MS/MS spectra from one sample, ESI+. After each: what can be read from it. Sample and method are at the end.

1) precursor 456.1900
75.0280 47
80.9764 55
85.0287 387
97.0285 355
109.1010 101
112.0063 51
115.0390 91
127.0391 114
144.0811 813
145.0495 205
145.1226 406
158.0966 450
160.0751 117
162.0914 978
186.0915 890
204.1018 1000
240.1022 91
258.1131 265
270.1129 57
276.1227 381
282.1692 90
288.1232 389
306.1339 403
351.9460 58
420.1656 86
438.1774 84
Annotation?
Low-mass fragments fit 158.0966 C11H12N+, 145.1226 C8H17O2+, 144.0811 C10H10N+, 127.0391 C6H7O3+, 115.0390 C5H7O3+, 109.1010 C8H13+, 97.0285 C5H5O2+, 85.0287 C4H5O2+. Formula candidates: C18H34NO10S+ (97% of fragment height). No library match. RT = 138 s

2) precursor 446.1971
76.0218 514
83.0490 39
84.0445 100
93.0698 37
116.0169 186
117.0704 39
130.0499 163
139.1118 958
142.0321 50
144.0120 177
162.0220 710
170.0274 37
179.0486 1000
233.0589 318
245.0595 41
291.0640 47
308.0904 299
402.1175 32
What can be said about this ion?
Ion C19H32N3O7S+, likely [M+H]+ of C19H31N3O7S; structure open. Class: Carboxylic acids and derivatives. RT = 144 s.
Possible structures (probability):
  GSHNA, CCCCCC1OC(O)CC1SCC(NC(=O)CCC(N)C(=O)O)C(=O)NCC(=O)O as [M+H-H2O]+ (0.06)
  CCCCC=CC(CC=O)SCC(NC(=O)CCC(N)C(=O)O)C(=O)NCC(=O)O as [M+H]+ (0.04)
  4-hydroxynonenal glutathione, CCCCCC(O)C(CC=O)SCC(NC(=O)CCC(N)C(=O)O)C(=O)NCC(=O)O as [M+H-H2O]+ (0.03)
  not listed (0.87)
Peaks:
  76.0218: C2H6NS+
  84.0445: C4H6NO+
  116.0169: C4H6NOS+
  130.0499: C5H8NO3+
  139.1118: C9H15O+
  142.0321: C6H8NOS+
  144.0120: C5H6NO2S+
  162.0220: C5H8NO3S+
  291.0640: C10H15N2O6S+ loss of C9H17NO
  308.0904: C10H18N3O6S+ loss of C9H14O

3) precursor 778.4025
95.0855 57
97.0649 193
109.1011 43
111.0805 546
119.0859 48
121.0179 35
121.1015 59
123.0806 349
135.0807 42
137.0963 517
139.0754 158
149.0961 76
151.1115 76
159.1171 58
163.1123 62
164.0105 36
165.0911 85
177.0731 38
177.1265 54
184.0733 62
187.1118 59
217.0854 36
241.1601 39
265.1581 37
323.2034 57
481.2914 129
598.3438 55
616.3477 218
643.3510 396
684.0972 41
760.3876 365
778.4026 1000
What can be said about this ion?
Losses from the precursor: C6H10O5 to 616.3477. Low-mass fragments fit 163.1123 C11H15O+, 159.1171 C12H15+, 151.1115 C10H15O+, 149.0961 C10H13O+, 137.0963 C9H13O+, 135.0807 C9H11O+, 123.0806 C8H11O+, 119.0859 C9H11+, 111.0805 C7H11O+, 109.1011 C8H13+, 97.0649 C6H9O+, 95.0855 C7H11+. No confident formula. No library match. RT = 144 s

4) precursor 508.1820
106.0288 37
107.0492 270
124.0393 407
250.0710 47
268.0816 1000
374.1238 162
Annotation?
Ion C24H30NO11+, likely [M+H]+ of C24H29NO11; structure open. Class: Organooxygen compounds. RT = 145 s.
Peaks:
  107.0492: C7H7O+
  124.0393: C6H6NO2+
  250.0710: C12H12NO5+
  268.0816: C12H14NO6+
  374.1238: C19H20NO7+ loss of C5H10O4

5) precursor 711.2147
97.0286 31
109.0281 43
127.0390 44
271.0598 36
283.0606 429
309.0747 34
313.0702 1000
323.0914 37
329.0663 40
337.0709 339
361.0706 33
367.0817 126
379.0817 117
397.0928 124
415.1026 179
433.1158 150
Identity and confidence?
[M+H]+ of C32H38O18; a weak lead is CC1OC(OC2C(c3c(OC4OCC(O)C(O)C4O)cc4oc(-c5ccc(O)cc5)cc(=O)c4c3O)OC(CO)C(O)C2O)C(O)C(O)C1O or something close to it. Class: Flavonoids. RT = 145 s.
Peaks:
  109.0281: C6H5O2+
  127.0390: C6H7O3+
  283.0606: C16H11O5+
  313.0702: C17H13O6+
  337.0709: C19H13O6+
  367.0817: C20H15O7+
  379.0817: C21H15O7+
  397.0928: C21H17O8+
  415.1026: C21H19O9+

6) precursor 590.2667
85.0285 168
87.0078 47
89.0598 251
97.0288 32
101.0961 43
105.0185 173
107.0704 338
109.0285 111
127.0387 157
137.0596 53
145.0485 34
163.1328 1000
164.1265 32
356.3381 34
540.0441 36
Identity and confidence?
Tentative composition C23H44NO16+. RT = 147 s.
Peaks:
  85.0285: C4H5O2+
  87.0078: C3H3O3+
  89.0598: C4H9O2+
  101.0961: C6H13O+
  105.0185: C3H5O4+
  107.0704: C4H11O3+
  109.0285: C6H5O2+
  127.0387: C6H7O3+
  137.0596: C8H9O2+
  163.1328: C8H19O3+

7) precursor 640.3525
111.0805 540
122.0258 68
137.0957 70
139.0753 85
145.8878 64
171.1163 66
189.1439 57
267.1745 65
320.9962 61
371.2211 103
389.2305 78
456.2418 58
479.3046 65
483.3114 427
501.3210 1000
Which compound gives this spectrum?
Tentative composition C33H54NO9S+. RT = 148 s.
Peaks:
  111.0805: C7H11O+
  137.0957: C9H13O+
  139.0753: C8H11O2+
  171.1163: C13H15+
  267.1745: C19H23O+
  371.2211: C23H31O4+
  389.2305: C23H33O5+
  456.2418: C23H38NO6S+ loss of C10H16O3
  479.3046: C24H47O7S+ loss of C9H7NO2
  483.3114: C30H43O5+ loss of C3H11NO4S
  501.3210: C30H45O6+ loss of C3H9NO3S

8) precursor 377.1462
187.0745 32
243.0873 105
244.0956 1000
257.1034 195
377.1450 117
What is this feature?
[M+H]+ of C17H20N4O6; best candidate, uncertain: Riboflavin, Cc1cc2nc3c(=O)[nH]c(=O)nc-3n(CC(O)C(O)C(O)CO)c2cc1C. Class: Pteridines and derivatives. A better scan would help confirm this. RT = 149 s.
Possible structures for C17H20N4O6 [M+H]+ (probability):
  Riboflavin, Cc1cc2nc3c(=O)[nH]c(=O)nc-3n(CC(O)C(O)C(O)CO)c2cc1C (0.70)
  not listed (0.30)
Peaks:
  244.0956: C12H12N4O2+•
  257.1034: C13H13N4O2+ loss of C4H8O4
  377.1450: C17H21N4O6+ (precursor)

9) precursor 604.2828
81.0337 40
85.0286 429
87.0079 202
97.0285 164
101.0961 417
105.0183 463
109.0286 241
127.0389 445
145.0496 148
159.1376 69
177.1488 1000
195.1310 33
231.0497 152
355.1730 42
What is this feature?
Tentative composition C24H46NO16+. RT = 153 s.
Peaks:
  81.0337: C5H5O+
  85.0286: C4H5O2+
  87.0079: C3H3O3+
  97.0285: C5H5O2+
  101.0961: C6H13O+
  105.0183: C3H5O4+
  109.0286: C6H5O2+
  127.0389: C6H7O3+
  145.0496: C6H9O4+
  159.1376: C9H19O2+
  177.1488: C9H21O3+
  231.0497: C9H11O7+

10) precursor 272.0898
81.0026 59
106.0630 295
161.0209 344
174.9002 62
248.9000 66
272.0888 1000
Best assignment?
Tentative composition C13H15NNaO4+. RT = 153 s.
Peaks:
  106.0630: C5H9NNa+ loss of C8H6O4
  161.0209: C7H6NaO3+ loss of C6H9NO
  272.0888: C13H15NNaO4+ (precursor)

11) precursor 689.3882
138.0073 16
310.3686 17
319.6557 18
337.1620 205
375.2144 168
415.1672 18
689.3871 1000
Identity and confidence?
Tentative composition C36H58NaO11+. RT = 156 s.
Peaks:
  337.1620: C16H26NaO6+
  375.2144: C20H32NaO5+
  689.3871: C36H58NaO11+ (precursor)

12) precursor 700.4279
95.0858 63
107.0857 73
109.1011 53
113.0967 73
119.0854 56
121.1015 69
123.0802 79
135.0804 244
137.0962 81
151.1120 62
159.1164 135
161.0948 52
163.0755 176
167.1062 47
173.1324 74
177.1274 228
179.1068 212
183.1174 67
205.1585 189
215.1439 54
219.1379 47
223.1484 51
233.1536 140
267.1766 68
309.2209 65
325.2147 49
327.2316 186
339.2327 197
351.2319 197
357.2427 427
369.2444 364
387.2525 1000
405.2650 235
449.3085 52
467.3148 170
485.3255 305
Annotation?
Tentative composition C36H62NO12+. A better scan would help confirm this. RT = 158 s.
Peaks:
  95.0858: C7H11+
  107.0857: C8H11+
  109.1011: C8H13+
  113.0967: C7H13O+
  119.0854: C9H11+
  123.0802: C8H11O+
  135.0804: C9H11O+
  137.0962: C9H13O+
  151.1120: C10H15O+
  159.1164: C12H15+
  163.0755: C10H11O2+
  167.1062: C10H15O2+
  173.1324: C13H17+
  177.1274: C12H17O+
  179.1068: C11H15O2+
  183.1174: C14H15+
  205.1585: C14H21O+
  215.1439: C15H19O+
  219.1379: C14H19O2+
  223.1484: C17H19+
  233.1536: C15H21O2+
  309.2209: C22H29O+
  325.2147: C22H29O2+
  327.2316: C22H31O2+
  339.2327: C23H31O2+
  351.2319: C24H31O2+
  357.2427: C23H33O3+
  369.2444: C27H31N+•
  387.2525: C24H35O4+
  405.2650: C24H37O5+

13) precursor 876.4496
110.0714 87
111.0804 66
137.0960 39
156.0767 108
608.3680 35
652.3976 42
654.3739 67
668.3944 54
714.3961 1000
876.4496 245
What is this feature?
Losses from the precursor: C6H10O5 to 714.3961. Low-mass fragments fit 156.0767 C6H10N3O2+, 111.0804 C7H11O+, 110.0714 C5H8N3+. No confident formula. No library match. RT = 158 s

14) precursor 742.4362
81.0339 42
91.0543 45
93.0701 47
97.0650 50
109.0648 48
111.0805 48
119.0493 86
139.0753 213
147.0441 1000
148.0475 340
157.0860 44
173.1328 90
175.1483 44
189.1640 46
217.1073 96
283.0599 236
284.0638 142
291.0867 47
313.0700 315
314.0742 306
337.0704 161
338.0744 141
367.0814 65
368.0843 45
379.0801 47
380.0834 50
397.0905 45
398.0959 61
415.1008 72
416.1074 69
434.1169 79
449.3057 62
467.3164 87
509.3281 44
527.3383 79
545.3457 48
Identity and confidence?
Low-mass fragments fit 173.1328 C13H17+, 97.0650 C6H9O+. No confident formula. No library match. RT = 159 s

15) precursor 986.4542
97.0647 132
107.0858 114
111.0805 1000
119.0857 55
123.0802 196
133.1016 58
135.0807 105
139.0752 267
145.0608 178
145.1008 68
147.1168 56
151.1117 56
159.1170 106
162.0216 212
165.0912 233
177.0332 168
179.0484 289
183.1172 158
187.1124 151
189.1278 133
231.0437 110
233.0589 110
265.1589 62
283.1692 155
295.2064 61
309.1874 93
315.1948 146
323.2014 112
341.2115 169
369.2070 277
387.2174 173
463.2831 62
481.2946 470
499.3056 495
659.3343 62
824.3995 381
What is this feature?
Losses from the precursor: C6H10O5 to 824.3995. Low-mass fragments fit 159.1170 C12H15+, 151.1117 C10H15O+, 147.1168 C11H15+, 145.1008 C11H13+, 145.0608 C5H9N2O3+, 135.0807 C9H11O+, 133.1016 C10H13+, 119.0857 C9H11+, 111.0805 C7H11O+, 107.0858 C8H11+, 97.0647 C6H9O+. No confident formula. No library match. RT = 162 s

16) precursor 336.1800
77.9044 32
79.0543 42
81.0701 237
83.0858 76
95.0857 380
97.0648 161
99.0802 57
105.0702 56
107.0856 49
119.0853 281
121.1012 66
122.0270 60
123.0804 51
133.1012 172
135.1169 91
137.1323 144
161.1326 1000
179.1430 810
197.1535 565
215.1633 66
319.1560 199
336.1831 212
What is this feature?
Losses from the precursor: C8H13NO5 to 133.1012. Formula candidates: C18H26NO5+ (92% of fragment height). Top candidate: [M+NH4]+ of C18H22O5. Assuming C18H26NO5+: main product ions: 215.1633 C12H23O3+, 197.1535 C12H21O2+, 179.1430 C12H19O+, 161.1326 C12H17+, 137.1323 C10H17+, 135.1169 C10H15+, 133.1012 C10H13+, 123.0804 C8H11O+, 119.0853 C9H11+, 107.0856 C8H11+, 105.0702 C8H9+, 99.0802 C6H11O+, 97.0648 C6H9O+, 95.0857 C7H11+, 83.0858 C6H11+, 81.0701 C6H9+, 79.0543 C6H7+. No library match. RT = 162 s

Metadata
Species: Cucumis melo
Acquired on: Q Exactive
Time: 5 days
Material: root, start section
Treatment: Bacillus velezensis FZB42
Title: bacterized roots
Accession: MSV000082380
